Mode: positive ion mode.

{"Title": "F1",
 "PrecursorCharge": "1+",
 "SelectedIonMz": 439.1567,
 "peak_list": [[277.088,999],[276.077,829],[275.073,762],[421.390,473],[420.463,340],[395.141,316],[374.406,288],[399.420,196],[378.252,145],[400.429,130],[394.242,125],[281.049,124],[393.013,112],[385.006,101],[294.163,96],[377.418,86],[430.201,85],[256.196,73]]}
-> Tentative composition C19H28NaO10+. Eluted at 30.8 min. CE 35.

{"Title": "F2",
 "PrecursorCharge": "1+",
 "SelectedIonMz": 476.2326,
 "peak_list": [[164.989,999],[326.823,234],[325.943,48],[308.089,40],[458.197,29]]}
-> Candidate ion formulas, none certain: C22H40NO6P2+, score 0.18. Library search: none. Eluted at 30.9 min. CE 35.

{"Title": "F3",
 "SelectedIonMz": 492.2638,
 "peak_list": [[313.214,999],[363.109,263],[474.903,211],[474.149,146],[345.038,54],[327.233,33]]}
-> Candidate ion formulas, none certain: C32H34N3O2+, score 0.16. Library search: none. Eluted at 31.6 min. CE 35.

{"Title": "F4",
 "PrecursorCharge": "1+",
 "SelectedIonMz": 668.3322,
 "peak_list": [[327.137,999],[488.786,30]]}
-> Candidate ion formulas, none certain: C39H46N3O7+, score 0.10. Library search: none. Eluted at 31.8 min. CE 35.

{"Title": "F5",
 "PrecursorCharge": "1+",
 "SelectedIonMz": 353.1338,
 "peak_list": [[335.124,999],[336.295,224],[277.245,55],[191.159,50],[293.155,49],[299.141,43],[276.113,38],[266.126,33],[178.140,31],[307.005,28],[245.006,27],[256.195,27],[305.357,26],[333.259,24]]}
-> Precursor loses H2O to 335.124. Candidate ion formulas, none certain: C16H21N2O7+, score 0.58. If right, neutral C16H20N2O7, [M+H]+. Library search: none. Eluted at 31.9 min. CE 35.

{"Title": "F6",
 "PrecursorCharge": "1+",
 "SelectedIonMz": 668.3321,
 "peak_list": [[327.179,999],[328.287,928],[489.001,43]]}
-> Candidate ion formulas, none certain: C39H46N3O7+, score 0.12. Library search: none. Eluted at 31.9 min. CE 35.

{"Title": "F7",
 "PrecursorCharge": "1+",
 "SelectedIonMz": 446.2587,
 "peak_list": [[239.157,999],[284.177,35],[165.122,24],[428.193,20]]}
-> No formula scored well. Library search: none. Eluted at 32.0 min. CE 35.

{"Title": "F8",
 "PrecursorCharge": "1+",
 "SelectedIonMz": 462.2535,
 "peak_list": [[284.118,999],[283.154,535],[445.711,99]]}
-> Candidate ion formulas, none certain: C22H42NO5P2+, score 0.18. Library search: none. Eluted at 32.0 min. CE 35.

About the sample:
Listed for the study as a whole: Petroselinum crispum, blank sample
Mass spectrometer: LTQ-FT (Thermo Fisher Scientific)
Sample metadata: treatment: greenhouse grown; cultivar: Paramount; tissue: shoot
Dataset: LC-MS analysis of parsley
Repository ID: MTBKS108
